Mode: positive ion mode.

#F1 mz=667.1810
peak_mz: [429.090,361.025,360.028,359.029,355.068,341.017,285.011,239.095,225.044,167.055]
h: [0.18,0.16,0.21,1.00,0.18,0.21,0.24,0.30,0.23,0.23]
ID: Likely siloxane background ion. Estimated probability 0.95. Observed at 14.7 min.

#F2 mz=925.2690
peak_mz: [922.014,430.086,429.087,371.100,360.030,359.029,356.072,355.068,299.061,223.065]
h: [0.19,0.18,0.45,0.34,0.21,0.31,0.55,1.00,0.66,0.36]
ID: Likely siloxane background ion. Estimated probability 0.95. Observed at 14.8 min.

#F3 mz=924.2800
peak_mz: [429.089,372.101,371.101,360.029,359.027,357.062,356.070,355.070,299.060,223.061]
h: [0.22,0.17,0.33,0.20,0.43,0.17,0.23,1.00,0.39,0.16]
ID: Likely siloxane background ion. Estimated probability 0.95. Observed at 14.8 min.

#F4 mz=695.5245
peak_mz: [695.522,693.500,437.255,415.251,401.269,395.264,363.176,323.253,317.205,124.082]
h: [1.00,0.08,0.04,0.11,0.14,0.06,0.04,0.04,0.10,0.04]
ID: Composition C42H72NaO6+; not identified further. This ion alone may not settle the call. Observed at 14.9 min.

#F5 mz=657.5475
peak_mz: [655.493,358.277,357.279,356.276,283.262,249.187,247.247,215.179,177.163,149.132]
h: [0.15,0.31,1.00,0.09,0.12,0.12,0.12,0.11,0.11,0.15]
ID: Likely formula C42H72O5 ([M+H]+, ion C42H73O5+). A better scan would help confirm this. Estimated probability 0.71. Observed at 14.9 min.
Peaks: 149.132 C11H17+ | 177.163 C13H21+ | 215.179 C16H23+ | 283.262 C18H35O2+ | 357.279 C24H37O2+
Structure candidates for C42H72O5 [M+H]+, most likely first: CCCCCCCCC=CCCCCCCCC(=O)OC1CCC2(C)C(CCC3C2CC(O)C2(C)C(C(C)CCC(=O)O)CCC32)C1, p=0.13 | CCCCCCCCC=CCCCCCCCC(=O)OC1CCC2(C)C(C1)CC(O)C1C2CCC2(C)C(C(C)CCC(=O)O)CCC12 (in silico), p=0.09 | CCCCCCCCC=CCCCCCCCC(=O)OC1CC2CC(O)CCC2(C)C2CCC3(C)C(C(C)CCC(=O)O)CCC3C12, p=0.04 | something else, p=0.74

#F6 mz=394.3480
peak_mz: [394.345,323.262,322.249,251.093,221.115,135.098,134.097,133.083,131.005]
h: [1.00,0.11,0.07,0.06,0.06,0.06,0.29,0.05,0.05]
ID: [M+H]+ of C28H43N, probably DODPA, CC(C)(C)CC(C)(C)c1ccc(Nc2ccc(C(C)(C)CC(C)(C)C)cc2)cc1. Likely class: Benzene and substituted derivatives. A better scan would help confirm this. Estimated probability 0.75. Observed at 15.0 min.
Peaks: 134.097 C9H12N+ | 323.262 C23H33N+• | 394.345 precursor
Structure candidates for C28H43N [M+H]+, most likely first: DODPA, CC(C)(C)CC(C)(C)c1ccc(Nc2ccc(C(C)(C)CC(C)(C)C)cc2)cc1, p=0.75 | CCC(C)CC(C)(C)c1ccc(Nc2ccc(C(C)(C)CC(C)(C)C)cc2)cc1, p=0.03 | something else, p=0.22

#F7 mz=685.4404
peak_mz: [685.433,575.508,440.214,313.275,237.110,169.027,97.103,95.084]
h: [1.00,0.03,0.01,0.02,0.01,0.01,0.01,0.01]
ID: Composition C42H63NaO4P+; not identified further. This ion alone may not settle the call. Observed at 15.2 min.

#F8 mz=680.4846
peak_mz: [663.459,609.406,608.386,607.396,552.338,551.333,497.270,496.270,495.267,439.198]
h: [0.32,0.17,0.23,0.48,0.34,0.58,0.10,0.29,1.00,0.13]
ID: Best ion formula, uncertain: C42H67NO4P+. Estimated probability 0.86. Observed at 15.2 min.
Peaks: 495.267 C30H40O4P+ | 552.338 C34H49O4P+• | 607.396 C38H56O4P+ | 608.386 C37H55NO4P+ | 609.406 C38H58O4P+

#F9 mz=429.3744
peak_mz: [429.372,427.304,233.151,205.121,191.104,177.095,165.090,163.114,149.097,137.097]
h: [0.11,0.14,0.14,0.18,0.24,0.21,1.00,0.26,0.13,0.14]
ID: Composition C29H49O2+; not identified further. A better scan would help confirm this. Observed at 15.3 min.

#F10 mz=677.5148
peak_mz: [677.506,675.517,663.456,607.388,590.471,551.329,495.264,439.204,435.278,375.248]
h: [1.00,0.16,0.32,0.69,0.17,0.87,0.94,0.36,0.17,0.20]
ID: Composition C37H70N2NaO7+; not identified further. This ion alone may not settle the call. Some main peaks are unassigned, so the spectrum may be mixed. Observed at 15.3 min.

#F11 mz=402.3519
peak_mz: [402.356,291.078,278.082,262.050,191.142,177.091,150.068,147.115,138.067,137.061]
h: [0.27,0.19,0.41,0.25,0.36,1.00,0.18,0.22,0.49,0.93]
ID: Fragments with one fitting formula: 137.061 C8H9O2+. Formula candidates: C23H49NO2P+, score 0.12. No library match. Observed at 15.3 min.

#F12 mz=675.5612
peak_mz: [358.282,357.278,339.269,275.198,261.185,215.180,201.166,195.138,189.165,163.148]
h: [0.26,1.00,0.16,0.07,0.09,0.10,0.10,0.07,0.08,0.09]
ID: Likely formula C42H74O6 ([M+H]+, ion C42H75O6+). Estimated probability 0.87. Observed at 15.3 min.
Peaks: 163.148 C12H19+ | 189.165 C14H21+ | 195.138 C12H19O2+ | 215.180 C16H23+ | 261.185 C17H25O2+ | 339.269 C24H35O+ | 357.278 C24H37O2+
Structure candidates for C42H74O6 [M+H]+, most likely first: CCCCCCC(O)CCCCCCCCCCC(=O)OC1CCC2(C)C(CCC3C2CC(O)C2(C)C(C(C)CCC(=O)O)CCC32)C1 (in silico), p=0.08 | CCCCCCC(O)CCCCCCCCCCC(=O)OC1CCC2(C)C(C1)CC(O)C1C2CCC2(C)C(C(C)CCC(=O)O)CCC12 (in silico), p=0.06 | something else, p=0.86

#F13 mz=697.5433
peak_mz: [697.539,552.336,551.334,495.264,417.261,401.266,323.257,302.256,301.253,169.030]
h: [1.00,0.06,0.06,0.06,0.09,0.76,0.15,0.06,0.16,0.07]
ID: Likely formula C42H74O6 ([M+Na]+, ion C42H74NaO6+). Likely class: Steroids and steroid derivatives. This ion alone may not settle the call. Estimated probability 0.83. Observed at 15.3 min.
Peaks: 301.253 C21H33O+ | 401.266 C23H38NaO4+ | 697.539 precursor

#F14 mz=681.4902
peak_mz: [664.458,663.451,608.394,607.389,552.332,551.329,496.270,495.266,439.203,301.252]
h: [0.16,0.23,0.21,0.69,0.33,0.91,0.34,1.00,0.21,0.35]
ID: [M+NH4]+ of C42H63O4P, probably Tris(2,4-di-tert-butylphenyl)phosphate, CC(C)(C)c1ccc(OP(=O)(Oc2ccc(C(C)(C)C)cc2C(C)(C)C)Oc2ccc(C(C)(C)C)cc2C(C)(C)C)c(C(C)(C)C)c1. The selected precursor is its M+1 isotope peak. Estimated probability 0.71. Observed at 15.4 min.

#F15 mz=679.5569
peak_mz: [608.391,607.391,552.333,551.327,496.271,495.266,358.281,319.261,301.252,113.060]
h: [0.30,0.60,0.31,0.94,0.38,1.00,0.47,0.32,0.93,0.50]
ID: No formula scored well. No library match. Observed at 15.4 min.

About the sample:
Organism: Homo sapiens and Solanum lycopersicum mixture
Mass spectrometer: maXis
Preparation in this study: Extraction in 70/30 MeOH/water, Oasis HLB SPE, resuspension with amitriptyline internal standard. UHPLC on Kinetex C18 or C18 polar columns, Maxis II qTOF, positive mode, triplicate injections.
Serum percent: 50
Extract: 70/30 methanol/water, SPE Oasis HLB
Material: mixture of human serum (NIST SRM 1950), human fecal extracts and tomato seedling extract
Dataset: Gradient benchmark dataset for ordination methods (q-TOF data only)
Tags: Non targeted LC-MS/MS, metabolomics, Benchmarking dataset, Gradient benchmarking dataset, Pyramid benchmarking dataset
MassIVE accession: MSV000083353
